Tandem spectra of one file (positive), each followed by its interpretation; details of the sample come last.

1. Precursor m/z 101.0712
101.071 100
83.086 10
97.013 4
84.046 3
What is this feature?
Neutral losses: NH3 to 84.046. Ion formula C4H9N2O+; adduct and structure open. A better scan would help confirm this. Retention time: 510 s.

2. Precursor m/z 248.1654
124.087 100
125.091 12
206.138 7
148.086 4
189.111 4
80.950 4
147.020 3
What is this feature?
Ranked ion formulas (unconfirmed): C15H22NO2+ 0.20. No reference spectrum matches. Retention time: 513 s.

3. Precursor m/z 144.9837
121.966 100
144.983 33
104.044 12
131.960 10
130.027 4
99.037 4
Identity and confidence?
Ion formula probably C5H2N2NaS+. A better scan would help confirm this. Much of the strong signal is not assigned to this ion. Retention time: 518 s.

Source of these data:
Organism or sample type: Homo sapiens
Acquired on: impact
Preparation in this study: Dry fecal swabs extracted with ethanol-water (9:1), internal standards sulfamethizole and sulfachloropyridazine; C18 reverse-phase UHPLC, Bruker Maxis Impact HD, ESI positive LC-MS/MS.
Run details: clinical group: healthy; material: feces; time: day 12; method: C18 reverse phase, ESI positive, Maxis Impact HD; extract: ethanol-water (9:1)
Dataset: Malawi Legume Study
Tags: Stool, metabolomics
